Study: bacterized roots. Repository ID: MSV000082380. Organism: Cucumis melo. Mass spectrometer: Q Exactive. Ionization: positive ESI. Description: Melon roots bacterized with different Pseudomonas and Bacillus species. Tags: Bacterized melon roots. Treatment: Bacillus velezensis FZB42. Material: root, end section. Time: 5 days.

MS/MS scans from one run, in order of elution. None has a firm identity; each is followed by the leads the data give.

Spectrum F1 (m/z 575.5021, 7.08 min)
79.0127/2;
79.0544/11 <C6H7+>;
81.0700/61 <C6H9+>;
83.0858/13 <C6H11+>;
85.1013/16 <C6H13+>;
91.0543/4 <C7H7+>;
93.0049/2;
93.0700/18 <C7H9+>;
95.0855/60 <C7H11+>;
97.1012/10 <C7H13+>;
105.0698/4 <C8H9+>;
107.0858/10 <C8H11+>;
107.9830/2;
109.1012/25 <C8H13+>;
111.1168/3 <C8H15+>;
119.0855/2 <C9H11+>;
121.1009/5 <C9H13+>;
123.1167/14 <C9H15+>;
133.1009/3 <C10H13+>;
135.1168/5 <C10H15+>;
147.1171/3 <C11H15+>;
151.1490/2 <C11H19+>;
161.1328/2;
239.2367/5 <C16H31O+>;
263.2381/3;
447.3454/3;
575.5038/100 <C37H67O4+ (precursor)>
-> Ion C37H67O4+, likely [M+H-H2O]+ of C37H68O5; structure open. This scan alone may not settle the call. Confidence 0.72.

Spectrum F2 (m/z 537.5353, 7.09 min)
281.2949/29 <C18H37N2+>;
282.2789/100 <C18H36NO+>;
299.3053/18 <C18H39N2O+>;
537.5394/6 <C34H69N2O2+ (precursor)>
-> Likely N-[2-(hexadecanoylamino)ethyl]hexadecanamide, CCCCCCCCCCCCCCCC(=O)NCCNC(=O)CCCCCCCCCCCCCCC or a close isomer (C34H68N2O2, [M+H]+). Likely class: Fatty Acyls. Confidence 0.73.
Ranked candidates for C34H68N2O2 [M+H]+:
- N-[2-(hexadecanoylamino)ethyl]hexadecanamide, CCCCCCCCCCCCCCCC(=O)NCCNC(=O)CCCCCCCCCCCCCCC, p=0.73
- 2-hexyl-N-[2-(2-hexyldecanoylamino)ethyl]decanamide, CCCCCCCCC(CCCCCC)C(=O)NCCNC(=O)C(CCCCCC)CCCCCCCC, p=0.04
- not listed, p=0.23

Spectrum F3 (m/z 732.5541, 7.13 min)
79.0544/6 <C6H7+>;
81.0700/30 <C6H9+>;
83.0857/9 <C6H11+>;
85.1012/8 <C6H13+>;
91.0542/2;
93.0698/8 <C7H9+>;
95.0855/34 <C7H11+>;
97.1010/7 <C7H13+>;
107.0854/4 <C8H11+>;
109.1013/20 <C8H13+>;
111.1166/2;
112.9997/6 <CH6O4P+>;
119.0851/2;
121.1013/5 <C9H13+>;
123.1166/10 <C9H15+>;
133.1011/4 <C10H13+>;
135.1173/3;
137.1324/4 <C10H17+>;
169.0261/22 <C4H10O5P+>;
263.2369/8 <C18H31O+>;
313.2727/5;
337.2738/4 <C21H37O3+>;
407.2551/3;
575.5034/100 <C37H67O4+>;
603.5334/86 <C39H71O4+>
-> Ion C40H79NO8P+, likely [M+NH4]+ of C40H75O8P; structure open. Likely class: Glycerophospholipids. Confidence 0.98.
Ranked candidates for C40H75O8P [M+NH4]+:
- CCCCCC=CCC=CCCCCCCCC(=O)OC(COC(=O)CCCCCCCCCCCCCCC)COP(=O)(O)OCCC, p=0.30
- CCCCCC=CCC=CCCCCCCCCCC(=O)OC(COC(=O)CCCCCCCCCCCCCCC)COP(=O)(O)OC, p=0.15
- CCCCCCCCC=CCCCCCCCC(=O)OCC(COP(=O)(O)OC)OC(=O)CCCCCCCC=CCCCCCCCC, p=0.12
- not listed, p=0.43

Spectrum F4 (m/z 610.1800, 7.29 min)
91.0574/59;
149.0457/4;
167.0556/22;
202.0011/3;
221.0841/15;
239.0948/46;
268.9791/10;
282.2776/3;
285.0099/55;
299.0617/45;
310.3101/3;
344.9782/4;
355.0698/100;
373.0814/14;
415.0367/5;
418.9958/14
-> Reads as siloxane background ion. Confidence 0.95.

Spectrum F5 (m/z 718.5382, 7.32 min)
81.0702/26 <C6H9+>;
83.0859/5 <C6H11+>;
85.1011/5 <C6H13+>;
93.0697/4;
95.0854/23 <C7H11+>;
109.1008/8 <C8H13+>;
112.9999/3;
122.0062/2;
123.1169/5 <C9H15+>;
133.1011/3;
147.1175/3;
169.0264/17 <C4H10O5P+>;
263.2383/2;
294.9476/3;
313.2733/6 <C19H37O3+>;
337.2748/4 <C21H37O3+>;
575.5035/100 <C37H67O4+>;
615.9601/3
-> [M+NH4]+ of C39H73O8P; a weak lead is 1-palmitoyl-2-linoleoyl-glycero-3-phosphoethanol, CCCCCC=CCC=CCCCCCCCC(=O)OC(COC(=O)CCCCCCCCCCCCCCC)COP(=O)(O)OCC or something close to it. Likely class: Glycerophospholipids. Confidence 0.65.
Ranked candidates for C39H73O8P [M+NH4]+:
- 1-palmitoyl-2-linoleoyl-glycero-3-phosphoethanol, CCCCCC=CCC=CCCCCCCCC(=O)OC(COC(=O)CCCCCCCCCCCCCCC)COP(=O)(O)OCC, p=0.65
- CCCCCC=CCC=CCCCCCCCC(=O)OCC(COP(=O)(O)OCC)OC(=O)CCCCCCCCCCCCCCC, p=0.10
- CCCCCCCC=CCCCCCCCC(=O)OCC(COP(=O)(O)OCC)OC(=O)CCCCCCCC=CCCCCCCC, p=0.03
- not listed, p=0.22

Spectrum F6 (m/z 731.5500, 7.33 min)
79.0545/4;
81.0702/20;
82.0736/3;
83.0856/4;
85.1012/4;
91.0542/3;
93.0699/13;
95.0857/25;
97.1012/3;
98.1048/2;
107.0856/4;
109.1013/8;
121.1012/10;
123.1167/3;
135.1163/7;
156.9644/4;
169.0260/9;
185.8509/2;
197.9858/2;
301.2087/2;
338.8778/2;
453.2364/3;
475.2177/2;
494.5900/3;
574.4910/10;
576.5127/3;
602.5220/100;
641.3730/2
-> Fragments with one fitting formula: 121.1012 C9H13+, 109.1013 C8H13+, 95.0857 C7H11+, 93.0699 C7H9+, 81.0702 C6H9+.

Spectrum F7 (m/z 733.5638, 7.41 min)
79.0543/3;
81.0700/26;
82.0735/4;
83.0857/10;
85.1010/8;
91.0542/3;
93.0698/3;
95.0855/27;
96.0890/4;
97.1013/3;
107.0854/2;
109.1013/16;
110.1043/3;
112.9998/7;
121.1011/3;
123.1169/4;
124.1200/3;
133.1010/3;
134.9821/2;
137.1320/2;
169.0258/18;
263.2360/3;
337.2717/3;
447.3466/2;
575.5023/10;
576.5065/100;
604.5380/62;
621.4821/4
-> Fragments with one fitting formula: 109.1013 C8H13+, 95.0855 C7H11+, 85.1010 C6H13+, 83.0857 C6H11+, 81.0700 C6H9+.

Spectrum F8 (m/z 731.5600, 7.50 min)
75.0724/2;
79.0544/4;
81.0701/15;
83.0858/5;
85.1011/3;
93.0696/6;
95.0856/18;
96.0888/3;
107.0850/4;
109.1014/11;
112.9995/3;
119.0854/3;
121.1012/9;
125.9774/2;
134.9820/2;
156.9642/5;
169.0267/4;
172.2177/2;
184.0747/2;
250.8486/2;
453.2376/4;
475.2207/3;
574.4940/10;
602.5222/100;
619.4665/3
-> Fragments with one fitting formula: 121.1012 C9H13+, 109.1014 C8H13+, 95.0856 C7H11+, 93.0696 C7H9+, 81.0701 C6H9+.

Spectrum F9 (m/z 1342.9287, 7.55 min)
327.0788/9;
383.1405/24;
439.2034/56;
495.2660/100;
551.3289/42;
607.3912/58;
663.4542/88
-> Best ion formula, uncertain: C84H130NO8P2+. This ion alone may not settle the call. Much of the strong signal is not assigned to this ion.

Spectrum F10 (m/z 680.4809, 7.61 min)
327.0780/12 <C18H16O4P+>;
383.1411/26 <C22H24O4P+>;
439.2034/50 <C26H32O4P+>;
495.2659/100 <C30H40O4P+>;
551.3286/55 <C34H48O4P+>;
551.5017/4;
607.3911/57 <C38H56O4P+>;
663.4539/31 <C42H64O4P+>
-> [M+NH4]+ of C42H63O4P, probably Tris(2,4-di-tert-butylphenyl)phosphate, CC(C)(C)c1ccc(OP(=O)(Oc2ccc(C(C)(C)C)cc2C(C)(C)C)Oc2ccc(C(C)(C)C)cc2C(C)(C)C)c(C(C)(C)C)c1. Likely class: Organic phosphoric acids and derivatives. Confidence 0.84.
Ranked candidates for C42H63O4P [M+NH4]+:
- Tris(2,4-di-tert-butylphenyl)phosphate, CC(C)(C)c1ccc(OP(=O)(Oc2ccc(C(C)(C)C)cc2C(C)(C)C)Oc2ccc(C(C)(C)C)cc2C(C)(C)C)c(C(C)(C)C)c1, p=0.84
- not listed, p=0.16

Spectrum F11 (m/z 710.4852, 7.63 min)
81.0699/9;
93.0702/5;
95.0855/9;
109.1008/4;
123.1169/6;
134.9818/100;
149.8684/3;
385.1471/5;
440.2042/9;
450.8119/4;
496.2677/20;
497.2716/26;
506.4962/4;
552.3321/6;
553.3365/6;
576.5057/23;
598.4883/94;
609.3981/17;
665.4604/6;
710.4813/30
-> Fragments with one fitting formula: 123.1169 C9H15+, 95.0855 C7H11+, 81.0699 C6H9+.

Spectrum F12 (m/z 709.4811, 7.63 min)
81.0702/14 <C6H9+>;
83.0860/3;
95.0855/13 <C7H11+>;
107.0859/2;
109.1012/6 <C8H13+>;
121.1013/2;
134.9817/88 <CH5NaO4P+>;
383.1416/3;
384.1459/3;
439.2013/4;
440.2062/7;
453.2390/2;
495.2664/9;
496.2688/17;
551.3291/2;
552.3308/13;
575.5040/22 <C37H67O4+>;
597.4852/100;
608.3945/13;
664.4568/10;
709.4771/31 <C38H71NaO8P+ (precursor)>
-> Ion C38H71NaO8P+, likely [M+Na]+ of C38H71O8P; structure open. Likely class: Glycerophospholipids. Confidence 0.92.
Ranked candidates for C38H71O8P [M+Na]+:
- CCCCCC=CCC=CCCCCCCCC(=O)OC(COC(=O)CCCCCCCCCCCCCCC)COP(=O)(O)OC, p=0.30
- CCCC=CCC=CCCCCCCCC(=O)OC(COC(=O)CCCCCCCCCCCCCCCCC)COP(=O)(O)OC, p=0.05
- CCCCCCC=CCC=CCCCCCCCC(=O)OC(COC(=O)CCCCCCCCCCCCCC)COP(=O)(O)OC, p=0.05
- CCCCC=CCCCCCCCC(=O)OCC(COP(=O)(O)OC)OC(=O)CCCCCCCCCC=CCCCCCCCC, p=0.04
- CCCCC=CCC=CCCCCCCCC(=O)OC(COC(=O)CCCCCCCCCCCCCCCC)COP(=O)(O)OC, p=0.03
- not listed, p=0.53

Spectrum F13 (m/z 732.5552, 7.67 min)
79.0545/5 <C6H7+>;
81.0701/28 <C6H9+>;
83.0857/13 <C6H11+>;
85.1013/7 <C6H13+>;
93.0700/8 <C7H9+>;
95.0855/30 <C7H11+>;
97.1013/9 <C7H13+>;
107.0856/5 <C8H11+>;
109.1012/17 <C8H13+>;
112.9995/6 <CH6O4P+>;
119.0855/4;
121.1011/4 <C9H13+>;
123.1171/8 <C9H15+>;
133.1006/4 <C10H13+>;
135.1171/4;
169.0260/18 <C4H10O5P+>;
184.0734/9 <C5H15NO4P+>;
263.2371/5 <C18H31O+>;
313.2748/3;
337.2753/3;
575.5035/77 <C37H67O4+>;
603.5338/100 <C39H71O4+>
-> Ion C40H79NO8P+, likely [M+NH4]+ of C40H75O8P; structure open. Likely class: Glycerophospholipids. Confidence 0.98.
Ranked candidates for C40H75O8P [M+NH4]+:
- CCCCCC=CCC=CCCCCCCCC(=O)OC(COC(=O)CCCCCCCCCCCCCCC)COP(=O)(O)OCCC, p=0.30
- CCCCCC=CCC=CCCCCCCCCCC(=O)OC(COC(=O)CCCCCCCCCCCCCCC)COP(=O)(O)OC, p=0.15
- CCCCCCCCC=CCCCCCCCC(=O)OCC(COP(=O)(O)OC)OC(=O)CCCCCCCC=CCCCCCCCC, p=0.12
- not listed, p=0.43

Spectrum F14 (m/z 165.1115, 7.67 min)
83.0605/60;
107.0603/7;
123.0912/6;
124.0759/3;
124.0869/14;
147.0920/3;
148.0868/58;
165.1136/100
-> The ion at 83.0605 would be the monomer if this is a proton-bound dimer. Fragments with one fitting formula: 148.0868 C8H10N3+, 124.0869 C6H10N3+, 123.0912 C7H11N2+, 107.0603 C6H7N2+, 83.0605 C4H7N2+.

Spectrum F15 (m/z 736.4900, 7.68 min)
79.0545/9 <C6H7+>;
81.0700/12 <C6H9+>;
83.0858/7 <C6H11+>;
85.1013/3;
91.0545/3;
93.0703/7 <C7H9+>;
95.0855/14 <C7H11+>;
107.0859/4;
109.1014/4;
119.0853/2;
120.9661/100;
121.1011/4;
134.9816/4 <CH5NaO4P+>;
135.1164/3;
145.9976/3;
164.0084/98 <C2H8NNaO4P+>;
184.0730/20;
185.0779/3;
186.0778/3;
313.2753/2;
407.3586/2;
437.2030/2;
573.4894/27 <C37H65O4+>;
595.4701/65;
624.5065/7;
693.4490/20;
736.4925/26 <C39H72NNaO8P+ (precursor)>
-> Ion formula C39H72NNaO8P+; adduct and structure open. Likely class: Glycerophospholipids. Confidence 0.92.

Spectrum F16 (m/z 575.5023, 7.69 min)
79.0545/13 <C6H7+>;
81.0700/64 <C6H9+>;
83.0857/19 <C6H11+>;
85.0649/1;
85.1013/17 <C6H13+>;
91.0542/8 <C7H7+>;
93.0700/14 <C7H9+>;
95.0856/65 <C7H11+>;
97.1012/11 <C7H13+>;
105.0699/5 <C8H9+>;
107.0855/10 <C8H11+>;
109.1012/32 <C8H13+>;
119.0855/6 <C9H11+>;
121.1012/9 <C9H13+>;
123.1168/16 <C9H15+>;
133.1015/7 <C10H13+>;
135.1168/6 <C10H15+>;
137.1325/8 <C10H17+>;
147.1170/4 <C11H15+>;
149.1322/3 <C11H17+>;
161.1325/4 <C12H17+>;
163.1483/3 <C12H19+>;
175.1482/4 <C13H19+>;
239.2365/7 <C16H31O+>;
263.2373/7 <C18H31O+>;
319.2644/2;
447.3456/2;
575.5036/100 <C37H67O4+ (precursor)>
-> Best ion formula, uncertain: C37H67O4+. This spectrum alone may not be enough to confirm it. Confidence 0.65.

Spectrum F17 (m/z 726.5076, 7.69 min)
79.0544/12 <C6H7+>;
81.0701/23 <C6H9+>;
83.0857/6 <C6H11+>;
91.0543/5 <C7H7+>;
93.0700/17 <C7H9+>;
95.0856/24 <C7H11+>;
105.0698/6 <C8H9+>;
107.0857/10 <C8H11+>;
109.1012/11 <C8H13+>;
119.0855/7 <C9H11+>;
120.9662/2;
121.1013/11 <C9H13+>;
123.1169/5 <C9H15+>;
131.0856/2;
133.1013/3;
135.1166/8 <C10H15+>;
147.1168/5 <C11H15+>;
169.0257/8 <C4H10O5P+>;
261.2211/2;
263.2375/2;
335.2568/2;
597.4879/100 <C39H65O4+>
-> [M+NH4]+ of C40H69O8P; a weak lead is CCC=CCC=CCC=CCCCCCCCC(=O)OC(COC(=O)CCCCCCCC=CCC=CCCCCC)COP(=O)(O)OC or something close to it. Likely class: Glycerophospholipids. Confidence 0.66.
Ranked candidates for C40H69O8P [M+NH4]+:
- CCC=CCC=CCC=CCCCCCCCC(=O)OC(COC(=O)CCCCCCCC=CCC=CCCCCC)COP(=O)(O)OC, p=0.66
- CCC=CCC=CCC=CCCCCCCCCCC(=O)OC(COC(=O)CCCCCCCC=CCC=CCCC)COP(=O)(O)OC, p=0.04
- not listed, p=0.30

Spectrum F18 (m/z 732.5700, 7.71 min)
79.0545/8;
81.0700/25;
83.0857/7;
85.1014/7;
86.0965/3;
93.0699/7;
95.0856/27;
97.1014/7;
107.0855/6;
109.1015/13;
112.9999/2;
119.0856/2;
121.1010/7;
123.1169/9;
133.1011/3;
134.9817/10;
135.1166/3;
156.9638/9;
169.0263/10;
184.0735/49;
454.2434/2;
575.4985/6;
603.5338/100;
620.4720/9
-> Fragments with one fitting formula: 123.1169 C9H15+, 121.1010 C9H13+, 109.1015 C8H13+, 107.0855 C8H11+, 97.1014 C7H13+, 95.0856 C7H11+, 93.0699 C7H9+, 85.1014 C6H13+, 83.0857 C6H11+, 81.0700 C6H9+, 79.0545 C6H7+. Candidate ion formulas, none certain: C44H79NO5P+ 0.22.

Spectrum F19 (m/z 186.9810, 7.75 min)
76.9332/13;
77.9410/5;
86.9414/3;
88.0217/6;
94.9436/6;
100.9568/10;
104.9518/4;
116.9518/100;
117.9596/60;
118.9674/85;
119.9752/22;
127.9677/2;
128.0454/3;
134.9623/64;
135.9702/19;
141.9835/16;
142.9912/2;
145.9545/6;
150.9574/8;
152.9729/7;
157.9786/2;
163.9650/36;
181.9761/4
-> Reads as inorganic or metal-containing ion. Confidence 0.80.
